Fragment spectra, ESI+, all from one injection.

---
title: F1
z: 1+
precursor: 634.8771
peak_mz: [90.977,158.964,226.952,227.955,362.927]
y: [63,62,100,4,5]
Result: Reads as inorganic or metal-containing ion. Estimated probability 0.80. It comes off at 8.3 min.

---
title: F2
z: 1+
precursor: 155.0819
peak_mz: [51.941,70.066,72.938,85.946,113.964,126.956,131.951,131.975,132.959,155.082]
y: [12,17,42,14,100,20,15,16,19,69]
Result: Likely formula C7H10N2O2 ([M+H]+, ion C7H11N2O2+). Some main peaks are unassigned, so the spectrum may be mixed. It comes off at 9.9 min.

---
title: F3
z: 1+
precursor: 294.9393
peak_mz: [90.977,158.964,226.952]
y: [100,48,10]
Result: Reads as inorganic or metal-containing ion. Estimated probability 0.80. It comes off at 8.3 min.

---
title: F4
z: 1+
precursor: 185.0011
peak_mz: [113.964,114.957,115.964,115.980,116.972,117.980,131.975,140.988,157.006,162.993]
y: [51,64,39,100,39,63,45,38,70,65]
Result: Reads as metal adduct ion. Estimated probability 0.63. It comes off at 8.1 min.

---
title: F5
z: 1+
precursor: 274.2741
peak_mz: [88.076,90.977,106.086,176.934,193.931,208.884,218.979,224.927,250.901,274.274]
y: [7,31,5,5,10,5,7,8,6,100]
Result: Small ions: 106.086 C4H12NO2+, 88.076 C4H10NO+. It comes off at 8.5 min.

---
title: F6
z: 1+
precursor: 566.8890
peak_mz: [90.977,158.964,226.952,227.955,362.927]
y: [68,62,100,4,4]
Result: Reads as inorganic or metal-containing ion. Estimated probability 0.80. It comes off at 8.3 min.

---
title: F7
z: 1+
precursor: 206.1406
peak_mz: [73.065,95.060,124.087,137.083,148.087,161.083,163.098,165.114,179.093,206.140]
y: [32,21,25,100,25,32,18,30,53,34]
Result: Neutral losses: C2H7N to 161.083. Ion formula probably C10H16N5+. Estimated probability 0.68. It comes off at 7.8 min.

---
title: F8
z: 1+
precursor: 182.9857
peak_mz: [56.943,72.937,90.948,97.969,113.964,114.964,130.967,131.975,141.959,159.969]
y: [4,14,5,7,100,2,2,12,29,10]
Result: Reads as inorganic or metal-containing ion. Estimated probability 0.80. It comes off at 8.7 min.

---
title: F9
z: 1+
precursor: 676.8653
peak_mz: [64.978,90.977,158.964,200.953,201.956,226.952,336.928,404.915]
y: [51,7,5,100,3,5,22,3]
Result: Reads as inorganic or metal-containing ion. Estimated probability 0.80. It comes off at 8.3 min.

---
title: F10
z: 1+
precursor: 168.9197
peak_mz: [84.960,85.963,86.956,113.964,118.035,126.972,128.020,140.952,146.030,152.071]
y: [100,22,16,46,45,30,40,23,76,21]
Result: No annotation. It comes off at 8.4 min.

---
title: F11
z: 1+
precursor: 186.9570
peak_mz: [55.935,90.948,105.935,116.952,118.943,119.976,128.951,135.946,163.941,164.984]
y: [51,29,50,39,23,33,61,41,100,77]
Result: Reads as inorganic or metal-containing ion. Estimated probability 0.80. It comes off at 9.9 min.

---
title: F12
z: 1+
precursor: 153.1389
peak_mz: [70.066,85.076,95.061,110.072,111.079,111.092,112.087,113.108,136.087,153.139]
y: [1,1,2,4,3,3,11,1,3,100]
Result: Neutral losses: C3H6 to 111.092, C5H8 to 85.076. Ion formula probably C9H17N2+. It comes off at 8.3 min.

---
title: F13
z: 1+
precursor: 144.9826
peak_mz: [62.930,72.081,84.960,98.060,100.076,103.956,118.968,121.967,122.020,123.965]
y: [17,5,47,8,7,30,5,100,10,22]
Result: Reads as inorganic or metal-containing ion. Estimated probability 0.80. It comes off at 9.4 min.

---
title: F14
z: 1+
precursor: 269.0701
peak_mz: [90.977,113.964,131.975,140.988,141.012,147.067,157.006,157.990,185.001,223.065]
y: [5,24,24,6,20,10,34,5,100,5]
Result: Reads as iron adduct ion (FeC9H17N4O2+). Estimated probability 0.64. It comes off at 7.9 min.

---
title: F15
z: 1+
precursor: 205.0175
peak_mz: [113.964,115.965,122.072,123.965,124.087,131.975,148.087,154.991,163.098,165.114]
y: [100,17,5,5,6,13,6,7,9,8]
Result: Reads as iron adduct ion (FeC7H9N4+). Estimated probability 0.77. It comes off at 8.2 min.

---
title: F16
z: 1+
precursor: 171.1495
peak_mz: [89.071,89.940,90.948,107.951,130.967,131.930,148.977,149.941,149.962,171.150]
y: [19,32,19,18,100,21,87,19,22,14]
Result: Ion formula probably C9H19N2O+. Some main peaks are unassigned, so the spectrum may be mixed. It comes off at 8.8 min.

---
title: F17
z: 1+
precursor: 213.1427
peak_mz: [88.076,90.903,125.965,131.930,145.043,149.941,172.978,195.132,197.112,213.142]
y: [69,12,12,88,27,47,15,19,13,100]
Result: Neutral losses: H2O to 195.132. It comes off at 8.5 min.

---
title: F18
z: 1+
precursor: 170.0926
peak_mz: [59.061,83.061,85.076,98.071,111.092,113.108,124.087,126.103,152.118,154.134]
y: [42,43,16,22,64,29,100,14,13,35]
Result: Neutral losses: CO2 to 126.103, CH2O2 to 124.087. Likely formula C7H11N3O2 ([M+H]+, ion C7H12N3O2+). Estimated probability 0.79. It comes off at 7.7 min.
Ranked candidates: 0.06 1-Methyl-L-histidine, Cn1cnc(CC(N)C(=O)O)c1 as [M+H]+; 0.06 3-methylhistidine, C[n+]1c[nH]cc1CC(N)C(=O)O as [M+H]+; 0.04 2-(1H-imidazol-5-ylmethylamino)propanoic acid, CC(NCc1cnc[nH]1)C(=O)O as [M+H]+; 0.84 other

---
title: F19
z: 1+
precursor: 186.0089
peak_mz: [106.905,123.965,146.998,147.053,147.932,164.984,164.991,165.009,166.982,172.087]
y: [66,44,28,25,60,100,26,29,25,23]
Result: Reads as inorganic or metal-containing ion. Estimated probability 0.80. It comes off at 8.3 min.

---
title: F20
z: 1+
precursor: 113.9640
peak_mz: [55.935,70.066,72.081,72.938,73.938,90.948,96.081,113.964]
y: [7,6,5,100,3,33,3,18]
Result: Reads as iron adduct ion (FeC2H4NO+). Estimated probability 0.97. It comes off at 8.8 min.

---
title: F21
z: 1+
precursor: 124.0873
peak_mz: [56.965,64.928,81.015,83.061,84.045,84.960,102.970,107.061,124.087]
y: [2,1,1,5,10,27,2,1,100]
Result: Ion formula probably C6H10N3+. The call may need more than this one scan. It comes off at 8.4 min.

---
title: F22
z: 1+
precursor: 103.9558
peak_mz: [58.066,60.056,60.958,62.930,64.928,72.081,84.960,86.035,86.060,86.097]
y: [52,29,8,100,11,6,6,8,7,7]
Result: Unknown. It comes off at 8.6 min.

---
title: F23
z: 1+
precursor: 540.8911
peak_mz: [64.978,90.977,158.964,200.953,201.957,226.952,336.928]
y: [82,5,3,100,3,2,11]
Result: Reads as inorganic or metal-containing ion. Estimated probability 0.80. It comes off at 8.3 min.

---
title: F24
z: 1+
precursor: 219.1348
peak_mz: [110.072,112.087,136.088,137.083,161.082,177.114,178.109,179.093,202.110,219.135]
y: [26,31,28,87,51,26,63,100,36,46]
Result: The ion is C10H15N6+. Estimated probability 0.97. It comes off at 7.8 min.

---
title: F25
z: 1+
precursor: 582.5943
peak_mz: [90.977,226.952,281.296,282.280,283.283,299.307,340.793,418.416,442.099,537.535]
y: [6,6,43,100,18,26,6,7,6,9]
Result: [M+NH4]+ of C36H72N2O2; a weak lead is N-[2-(hexadecanoylamino)ethyl]octadecanamide, CCCCCCCCCCCCCCCCCC(=O)NCCNC(=O)CCCCCCCCCCCCCCC or something close to it. Estimated probability 0.70. It comes off at 8.2 min.
Ranked candidates for C36H72N2O2 [M+NH4]+: 0.70 N-[2-(hexadecanoylamino)ethyl]octadecanamide, CCCCCCCCCCCCCCCCCC(=O)NCCNC(=O)CCCCCCCCCCCCCCC; 0.30 other

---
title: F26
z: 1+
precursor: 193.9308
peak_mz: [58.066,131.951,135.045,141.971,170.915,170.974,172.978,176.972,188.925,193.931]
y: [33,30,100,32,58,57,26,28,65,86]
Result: Reads as inorganic or metal-containing ion. Estimated probability 0.80. It comes off at 9.3 min.

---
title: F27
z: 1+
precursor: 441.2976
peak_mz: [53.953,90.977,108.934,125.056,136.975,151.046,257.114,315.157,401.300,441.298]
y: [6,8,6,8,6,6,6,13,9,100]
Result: The ion is C26H42NaO4+. This ion alone may not settle the call. It comes off at 7.7 min.

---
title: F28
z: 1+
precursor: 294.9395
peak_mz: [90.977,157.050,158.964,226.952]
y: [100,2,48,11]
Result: Reads as inorganic or metal-containing ion. Estimated probability 0.80. It comes off at 7.8 min.

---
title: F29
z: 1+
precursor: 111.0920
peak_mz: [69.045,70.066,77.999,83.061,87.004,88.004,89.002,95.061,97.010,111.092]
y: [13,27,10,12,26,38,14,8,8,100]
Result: Neutral losses: C2H4 to 83.061, C3H6 to 69.045. The ion is C6H11N2+. It comes off at 8.3 min.

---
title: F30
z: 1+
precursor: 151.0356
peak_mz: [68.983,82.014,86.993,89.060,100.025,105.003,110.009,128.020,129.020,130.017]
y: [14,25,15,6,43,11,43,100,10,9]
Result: Reads as magnesium adduct ion (MgC5H7N2O2+). Estimated probability 0.79. It comes off at 9.8 min.

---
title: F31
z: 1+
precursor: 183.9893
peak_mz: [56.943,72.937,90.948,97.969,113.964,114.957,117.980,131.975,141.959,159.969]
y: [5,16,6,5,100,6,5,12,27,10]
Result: Reads as inorganic or metal-containing ion. Estimated probability 0.80. It comes off at 8.5 min.

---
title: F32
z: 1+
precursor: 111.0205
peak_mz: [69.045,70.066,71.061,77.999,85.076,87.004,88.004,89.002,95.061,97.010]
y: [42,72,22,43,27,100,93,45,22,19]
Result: No annotation. It comes off at 8.3 min.

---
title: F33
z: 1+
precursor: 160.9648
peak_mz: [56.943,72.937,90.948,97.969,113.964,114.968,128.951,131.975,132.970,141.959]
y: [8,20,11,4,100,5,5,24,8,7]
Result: Reads as inorganic or metal-containing ion. Estimated probability 0.80. It comes off at 9.0 min.

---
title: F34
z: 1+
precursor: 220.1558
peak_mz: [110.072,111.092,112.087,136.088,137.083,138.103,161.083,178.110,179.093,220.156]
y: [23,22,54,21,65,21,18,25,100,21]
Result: Neutral losses: C3H6 to 178.110, C3H9N to 161.083. Ion formula probably C11H18N5+. Estimated probability 0.52. It comes off at 7.9 min.

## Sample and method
Acquired on: maXis II
Study design: A demonstration dataset of food samples (meats, citrus, legumes, lettuces) plus NIST reference samples, analysed by LC-MS for foodomics. The runs cover different foods and no treatment design.
Run type: standard
Project: Foodomics - Workshop Dataset
